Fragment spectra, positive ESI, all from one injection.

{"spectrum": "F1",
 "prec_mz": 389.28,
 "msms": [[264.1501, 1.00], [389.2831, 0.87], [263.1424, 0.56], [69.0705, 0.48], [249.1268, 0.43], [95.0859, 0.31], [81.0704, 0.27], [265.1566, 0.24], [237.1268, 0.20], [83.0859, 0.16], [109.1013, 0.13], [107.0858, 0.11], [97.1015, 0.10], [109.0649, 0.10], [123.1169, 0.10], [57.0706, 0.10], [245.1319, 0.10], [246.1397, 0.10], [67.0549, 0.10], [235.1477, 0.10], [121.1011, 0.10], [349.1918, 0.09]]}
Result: By mass alone: 123.1169 C9H15+, 109.1013 C8H13+, 109.0649 C7H9O+, 107.0858 C8H11+, 97.1015 C7H13+, 95.0859 C7H11+. Formula: undetermined. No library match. RT 59.6 min.

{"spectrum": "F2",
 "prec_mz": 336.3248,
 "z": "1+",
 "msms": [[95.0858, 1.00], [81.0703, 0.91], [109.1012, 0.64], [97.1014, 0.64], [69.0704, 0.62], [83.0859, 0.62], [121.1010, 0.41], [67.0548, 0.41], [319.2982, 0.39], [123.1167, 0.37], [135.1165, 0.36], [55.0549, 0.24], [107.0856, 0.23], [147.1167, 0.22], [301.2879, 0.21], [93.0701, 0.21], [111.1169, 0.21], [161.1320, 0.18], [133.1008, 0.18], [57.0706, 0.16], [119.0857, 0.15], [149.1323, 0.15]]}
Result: By mass alone: 149.1323 C11H17+, 135.1165 C10H15+, 133.1008 C10H13+, 123.1167 C9H15+, 119.0857 C9H11+, 111.1169 C8H15+, 109.1012 C8H13+, 107.0856 C8H11+, 97.1014 C7H13+, 95.0858 C7H11+, 93.0701 C7H9+. Formula: undetermined. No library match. RT 59.6 min.

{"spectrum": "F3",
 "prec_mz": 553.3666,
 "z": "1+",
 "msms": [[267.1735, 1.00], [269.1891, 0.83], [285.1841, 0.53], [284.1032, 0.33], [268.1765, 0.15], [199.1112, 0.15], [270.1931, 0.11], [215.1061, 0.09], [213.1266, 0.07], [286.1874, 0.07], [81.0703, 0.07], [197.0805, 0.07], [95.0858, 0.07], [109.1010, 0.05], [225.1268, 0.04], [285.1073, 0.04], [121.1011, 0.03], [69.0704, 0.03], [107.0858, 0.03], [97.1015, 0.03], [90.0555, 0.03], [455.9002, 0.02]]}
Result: By mass alone: 109.1010 C8H13+, 95.0858 C7H11+. Formula: undetermined. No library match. RT 59.6 min.

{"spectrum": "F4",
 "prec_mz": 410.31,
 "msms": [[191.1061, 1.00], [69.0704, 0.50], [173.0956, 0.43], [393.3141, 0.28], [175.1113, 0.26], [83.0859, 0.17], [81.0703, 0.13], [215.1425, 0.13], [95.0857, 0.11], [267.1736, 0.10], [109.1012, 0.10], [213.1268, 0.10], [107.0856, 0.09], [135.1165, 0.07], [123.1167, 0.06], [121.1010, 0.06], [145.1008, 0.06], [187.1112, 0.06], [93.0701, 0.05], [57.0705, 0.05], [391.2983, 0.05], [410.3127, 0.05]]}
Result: By mass alone: 145.1008 C11H13+, 135.1165 C10H15+, 123.1167 C9H15+, 109.1012 C8H13+, 107.0856 C8H11+, 95.0857 C7H11+, 93.0701 C7H9+. Formula: undetermined. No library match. RT 59.7 min.

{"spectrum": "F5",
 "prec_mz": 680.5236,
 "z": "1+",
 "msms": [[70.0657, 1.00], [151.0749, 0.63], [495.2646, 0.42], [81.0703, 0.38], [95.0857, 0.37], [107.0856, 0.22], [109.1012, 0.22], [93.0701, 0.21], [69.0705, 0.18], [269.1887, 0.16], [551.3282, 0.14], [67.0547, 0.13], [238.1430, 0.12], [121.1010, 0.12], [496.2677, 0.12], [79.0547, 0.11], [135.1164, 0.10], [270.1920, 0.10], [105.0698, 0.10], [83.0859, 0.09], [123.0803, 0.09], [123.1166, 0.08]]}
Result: By mass alone: 135.1164 C10H15+, 123.1166 C9H15+, 123.0803 C8H11O+, 109.1012 C8H13+, 107.0856 C8H11+, 105.0698 C8H9+, 95.0857 C7H11+, 93.0701 C7H9+. Formula: undetermined. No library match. RT 59.7 min.

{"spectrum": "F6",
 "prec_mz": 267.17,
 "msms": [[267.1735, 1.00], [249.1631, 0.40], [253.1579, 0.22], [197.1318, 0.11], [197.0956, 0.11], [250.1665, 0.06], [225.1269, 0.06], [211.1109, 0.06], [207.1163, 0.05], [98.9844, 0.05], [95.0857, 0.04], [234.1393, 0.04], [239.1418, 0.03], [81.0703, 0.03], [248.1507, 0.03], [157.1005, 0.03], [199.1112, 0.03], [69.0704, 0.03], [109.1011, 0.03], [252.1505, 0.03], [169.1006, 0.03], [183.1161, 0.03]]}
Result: By mass alone: 157.1005 C12H13+, 109.1011 C8H13+, 95.0857 C7H11+. Formula: undetermined. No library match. RT 59.7 min.

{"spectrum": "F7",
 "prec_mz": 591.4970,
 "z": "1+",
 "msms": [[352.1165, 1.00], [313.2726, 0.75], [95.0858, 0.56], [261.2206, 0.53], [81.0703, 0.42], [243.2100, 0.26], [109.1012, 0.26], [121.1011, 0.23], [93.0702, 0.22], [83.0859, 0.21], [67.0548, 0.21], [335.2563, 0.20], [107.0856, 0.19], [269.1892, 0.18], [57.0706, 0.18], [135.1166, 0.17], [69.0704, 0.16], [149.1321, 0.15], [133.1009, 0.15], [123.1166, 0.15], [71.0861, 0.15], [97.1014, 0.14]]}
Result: By mass alone: 149.1321 C11H17+, 135.1166 C10H15+, 133.1009 C10H13+, 123.1166 C9H15+, 109.1012 C8H13+, 107.0856 C8H11+, 97.1014 C7H13+, 95.0858 C7H11+, 93.0702 C7H9+. Formula: undetermined. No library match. RT 59.7 min.

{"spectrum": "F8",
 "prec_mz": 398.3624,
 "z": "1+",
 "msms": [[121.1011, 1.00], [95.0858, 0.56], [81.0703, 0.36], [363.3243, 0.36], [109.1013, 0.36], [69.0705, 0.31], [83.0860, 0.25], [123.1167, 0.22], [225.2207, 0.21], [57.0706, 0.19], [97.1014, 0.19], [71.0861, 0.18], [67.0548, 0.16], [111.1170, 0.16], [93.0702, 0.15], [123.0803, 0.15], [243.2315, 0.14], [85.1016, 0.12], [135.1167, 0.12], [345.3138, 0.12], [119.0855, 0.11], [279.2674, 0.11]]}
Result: By mass alone: 135.1167 C10H15+, 123.1167 C9H15+, 123.0803 C8H11O+, 119.0855 C9H11+, 111.1170 C8H15+, 109.1013 C8H13+, 97.1014 C7H13+, 95.0858 C7H11+, 93.0702 C7H9+. Formula: undetermined. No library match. RT 59.7 min.

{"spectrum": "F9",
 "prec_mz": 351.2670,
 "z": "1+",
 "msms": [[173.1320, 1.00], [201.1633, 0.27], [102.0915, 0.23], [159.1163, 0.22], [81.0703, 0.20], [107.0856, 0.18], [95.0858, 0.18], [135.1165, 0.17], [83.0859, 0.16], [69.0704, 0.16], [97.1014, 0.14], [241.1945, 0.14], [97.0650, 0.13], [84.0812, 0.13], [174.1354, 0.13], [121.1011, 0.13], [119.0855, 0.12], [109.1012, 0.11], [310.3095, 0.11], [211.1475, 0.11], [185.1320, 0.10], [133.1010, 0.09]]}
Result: By mass alone: 173.1320 C13H17+, 159.1163 C12H15+, 135.1165 C10H15+, 133.1010 C10H13+, 119.0855 C9H11+, 109.1012 C8H13+, 107.0856 C8H11+, 102.0915 C5H12NO+, 97.1014 C7H13+, 97.0650 C6H9O+, 95.0858 C7H11+. Formula: undetermined. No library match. RT 59.7 min.

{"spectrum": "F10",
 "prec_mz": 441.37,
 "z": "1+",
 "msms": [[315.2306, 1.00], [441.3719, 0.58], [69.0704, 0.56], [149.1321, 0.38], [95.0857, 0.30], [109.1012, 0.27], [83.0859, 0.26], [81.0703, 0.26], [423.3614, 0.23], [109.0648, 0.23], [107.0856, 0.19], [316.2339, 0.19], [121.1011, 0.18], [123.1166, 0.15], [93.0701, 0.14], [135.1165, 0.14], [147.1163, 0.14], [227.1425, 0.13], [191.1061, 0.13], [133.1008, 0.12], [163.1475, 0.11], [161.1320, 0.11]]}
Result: By mass alone: 163.1475 C12H19+, 161.1320 C12H17+, 149.1321 C11H17+, 147.1163 C11H15+, 135.1165 C10H15+, 133.1008 C10H13+, 123.1166 C9H15+, 109.1012 C8H13+, 109.0648 C7H9O+, 107.0856 C8H11+, 95.0857 C7H11+, 93.0701 C7H9+, 83.0859 C6H11+. Formula: undetermined. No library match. RT 59.7 min.

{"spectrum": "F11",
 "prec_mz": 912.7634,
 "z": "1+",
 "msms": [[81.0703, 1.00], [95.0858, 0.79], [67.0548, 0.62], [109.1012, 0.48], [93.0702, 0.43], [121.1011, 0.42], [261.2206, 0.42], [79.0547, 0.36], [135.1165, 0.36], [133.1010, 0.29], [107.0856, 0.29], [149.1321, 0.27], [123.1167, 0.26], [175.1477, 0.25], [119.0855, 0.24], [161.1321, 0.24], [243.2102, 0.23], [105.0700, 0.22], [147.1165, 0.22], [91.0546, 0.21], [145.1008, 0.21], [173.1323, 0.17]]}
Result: By mass alone: 173.1323 C13H17+, 161.1321 C12H17+, 149.1321 C11H17+, 147.1165 C11H15+, 145.1008 C11H13+, 135.1165 C10H15+, 133.1010 C10H13+, 123.1167 C9H15+, 119.0855 C9H11+, 109.1012 C8H13+, 107.0856 C8H11+, 105.0700 C8H9+, 95.0858 C7H11+, 93.0702 C7H9+. Formula: undetermined. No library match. RT 59.8 min.

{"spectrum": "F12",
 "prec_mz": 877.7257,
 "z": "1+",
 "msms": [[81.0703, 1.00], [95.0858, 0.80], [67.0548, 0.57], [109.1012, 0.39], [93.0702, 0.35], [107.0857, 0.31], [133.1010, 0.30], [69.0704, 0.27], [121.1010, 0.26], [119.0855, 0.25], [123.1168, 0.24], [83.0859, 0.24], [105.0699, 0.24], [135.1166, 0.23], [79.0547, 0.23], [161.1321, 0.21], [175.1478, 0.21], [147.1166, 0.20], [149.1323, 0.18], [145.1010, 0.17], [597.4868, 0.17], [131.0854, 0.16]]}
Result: By mass alone: 161.1321 C12H17+, 149.1323 C11H17+, 147.1166 C11H15+, 145.1010 C11H13+, 135.1166 C10H15+, 133.1010 C10H13+, 131.0854 C10H11+, 123.1168 C9H15+, 119.0855 C9H11+, 109.1012 C8H13+, 107.0857 C8H11+, 105.0699 C8H9+, 95.0858 C7H11+, 93.0702 C7H9+. Formula: undetermined. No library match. RT 59.8 min.

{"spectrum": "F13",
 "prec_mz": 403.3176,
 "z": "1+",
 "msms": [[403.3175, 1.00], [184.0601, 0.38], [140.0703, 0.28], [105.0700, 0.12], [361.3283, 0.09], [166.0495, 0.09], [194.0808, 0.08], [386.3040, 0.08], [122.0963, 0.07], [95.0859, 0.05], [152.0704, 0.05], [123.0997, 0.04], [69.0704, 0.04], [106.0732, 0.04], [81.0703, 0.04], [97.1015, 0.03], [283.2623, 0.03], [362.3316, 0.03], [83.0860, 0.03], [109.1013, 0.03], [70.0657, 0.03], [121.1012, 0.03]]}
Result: By mass alone: 152.0704 C8H10NO2+, 140.0703 C7H10NO2+, 122.0963 C8H12N+, 109.1013 C8H13+, 105.0700 C8H9+, 97.1015 C7H13+, 95.0859 C7H11+. Formula: undetermined. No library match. RT 59.8 min.

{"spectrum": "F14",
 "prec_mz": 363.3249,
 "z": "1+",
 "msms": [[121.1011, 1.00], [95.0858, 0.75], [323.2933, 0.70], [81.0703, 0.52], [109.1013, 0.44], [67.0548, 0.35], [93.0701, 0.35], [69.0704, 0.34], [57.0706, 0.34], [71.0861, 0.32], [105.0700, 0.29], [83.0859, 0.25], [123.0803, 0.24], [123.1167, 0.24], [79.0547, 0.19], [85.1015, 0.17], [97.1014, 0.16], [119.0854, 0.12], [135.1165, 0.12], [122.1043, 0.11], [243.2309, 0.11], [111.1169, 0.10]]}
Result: By mass alone: 135.1165 C10H15+, 123.1167 C9H15+, 123.0803 C8H11O+, 119.0854 C9H11+, 111.1169 C8H15+, 109.1013 C8H13+, 105.0700 C8H9+, 97.1014 C7H13+, 95.0858 C7H11+, 93.0701 C7H9+, 85.1015 C6H13+. Formula: undetermined. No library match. RT 59.8 min.

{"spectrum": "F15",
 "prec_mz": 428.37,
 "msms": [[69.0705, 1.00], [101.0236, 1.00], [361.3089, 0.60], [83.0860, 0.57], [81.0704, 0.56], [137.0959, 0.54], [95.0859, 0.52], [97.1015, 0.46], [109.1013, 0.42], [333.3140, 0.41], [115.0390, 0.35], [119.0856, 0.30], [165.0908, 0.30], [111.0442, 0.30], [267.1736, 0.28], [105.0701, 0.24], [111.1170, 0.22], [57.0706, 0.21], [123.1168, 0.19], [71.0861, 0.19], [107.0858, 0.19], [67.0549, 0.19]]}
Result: By mass alone: 165.0908 C10H13O2+, 137.0959 C9H13O+, 123.1168 C9H15+, 119.0856 C9H11+, 115.0390 C5H7O3+, 111.1170 C8H15+, 111.0442 C6H7O2+, 109.1013 C8H13+, 107.0858 C8H11+, 105.0701 C8H9+, 101.0236 C4H5O3+, 97.1015 C7H13+, 95.0859 C7H11+. Formula: undetermined. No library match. RT 59.8 min.

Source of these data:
Organism or sample type: Aspergillus wentii
MS platform: Q Exactive
Study: FAC-MS A terreus
